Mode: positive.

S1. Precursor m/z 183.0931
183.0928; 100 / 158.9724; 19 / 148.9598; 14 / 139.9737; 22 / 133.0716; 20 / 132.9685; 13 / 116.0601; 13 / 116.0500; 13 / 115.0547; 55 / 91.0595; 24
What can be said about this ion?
By mass alone: 116.0500 C8H6N+, 115.0547 C9H7+. Formula: undetermined. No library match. Elutes at 12.7 min.

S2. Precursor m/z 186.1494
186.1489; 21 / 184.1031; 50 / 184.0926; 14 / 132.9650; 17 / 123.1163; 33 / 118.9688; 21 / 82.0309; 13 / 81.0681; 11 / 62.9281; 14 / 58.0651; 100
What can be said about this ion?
Fragment formulas: 123.1163 C9H15+, 58.0651 C3H8N+. Ion formula probably C10H20NO2+. Elutes at 15.8 min.

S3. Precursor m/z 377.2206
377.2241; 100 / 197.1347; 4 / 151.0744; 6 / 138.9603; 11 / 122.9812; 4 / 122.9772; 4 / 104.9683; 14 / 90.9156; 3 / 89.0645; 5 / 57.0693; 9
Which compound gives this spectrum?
By mass alone: 57.0693 C4H9+. Formula: undetermined. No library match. Elutes at 11.3 min.

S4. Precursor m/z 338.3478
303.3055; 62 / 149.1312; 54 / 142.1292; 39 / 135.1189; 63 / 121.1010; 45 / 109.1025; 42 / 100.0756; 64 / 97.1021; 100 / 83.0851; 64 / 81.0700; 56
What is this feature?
By mass alone: 121.1010 C9H13+, 97.1021 C7H13+, 83.0851 C6H11+, 81.0700 C6H9+. Formula: undetermined. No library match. Elutes at 12.1 min.

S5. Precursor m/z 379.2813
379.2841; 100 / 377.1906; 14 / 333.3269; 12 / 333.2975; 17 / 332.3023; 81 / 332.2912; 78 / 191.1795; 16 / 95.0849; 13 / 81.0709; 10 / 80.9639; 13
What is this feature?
By mass alone: 95.0849 C7H11+. Formula: undetermined. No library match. Elutes at 10.7 min.

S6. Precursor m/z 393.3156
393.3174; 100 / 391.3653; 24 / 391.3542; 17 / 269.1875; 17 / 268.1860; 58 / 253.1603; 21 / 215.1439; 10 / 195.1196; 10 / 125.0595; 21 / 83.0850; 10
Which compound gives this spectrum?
By mass alone: 83.0850 C6H11+. Formula: undetermined. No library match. Elutes at 12.0 min.

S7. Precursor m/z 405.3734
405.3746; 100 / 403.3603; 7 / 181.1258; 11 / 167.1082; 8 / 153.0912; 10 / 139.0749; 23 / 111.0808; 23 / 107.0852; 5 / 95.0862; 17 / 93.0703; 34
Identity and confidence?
Assigned ions: 139.0749 C8H11O2+, 93.0703 C7H9+. Ion formula probably C27H49O2+. Estimated probability 0.72. Elutes at 12.2 min.

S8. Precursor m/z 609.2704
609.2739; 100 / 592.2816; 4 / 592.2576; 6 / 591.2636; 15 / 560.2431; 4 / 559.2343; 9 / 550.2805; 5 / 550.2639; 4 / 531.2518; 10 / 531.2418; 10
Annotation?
Fragments: 591.2636 C35H35N4O5+, 559.2343 C34H31N4O4+, 531.2418 C33H31N4O3+. Ion formula probably C35H37N4O6+. Likely class: Tetrapyrroles and derivatives. Estimated probability 0.78. Elutes at 10.9 min.

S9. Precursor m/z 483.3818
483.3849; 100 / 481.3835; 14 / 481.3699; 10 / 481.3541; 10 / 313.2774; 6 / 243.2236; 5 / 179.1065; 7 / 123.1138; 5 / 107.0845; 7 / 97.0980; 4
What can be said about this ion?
Formula: undetermined. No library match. Elutes at 10.8 min.

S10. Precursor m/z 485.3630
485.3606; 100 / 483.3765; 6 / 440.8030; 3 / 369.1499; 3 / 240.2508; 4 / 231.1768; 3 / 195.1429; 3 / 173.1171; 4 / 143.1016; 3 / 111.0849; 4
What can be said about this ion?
Formula: undetermined. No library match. Elutes at 11.7 min.

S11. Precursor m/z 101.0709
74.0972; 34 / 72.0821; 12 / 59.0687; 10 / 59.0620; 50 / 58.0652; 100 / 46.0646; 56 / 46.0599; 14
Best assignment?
Mass differences fit HNCO to 58.0652. Likely formula C4H8N2O ([M+H]+, ion C4H9N2O+). Estimated probability 0.87. Elutes at 13.3 min.

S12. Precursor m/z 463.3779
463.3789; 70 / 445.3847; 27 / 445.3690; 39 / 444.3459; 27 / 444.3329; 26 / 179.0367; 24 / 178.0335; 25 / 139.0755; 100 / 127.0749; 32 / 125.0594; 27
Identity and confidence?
Mass differences fit H2O to 445.3690. Fragments: 445.3690 C29H49O3+, 139.0755 C8H11O2+. Ion formula probably C29H51O4+. Estimated probability 0.85. Elutes at 11.6 min.
Ranked candidates for C29H50O4 [M+H]+: Alpha-Tocospiro A, CC(=O)C1(O)C(C)=C(C)C(=O)C12CCC(C)(CCCC(C)CCCC(C)CCCC(C)C)O2: 14%; none of these: 86%

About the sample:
Species: Dictyotales
Mass spectrometer: UHPLC-ESI-MS qTof
Preparation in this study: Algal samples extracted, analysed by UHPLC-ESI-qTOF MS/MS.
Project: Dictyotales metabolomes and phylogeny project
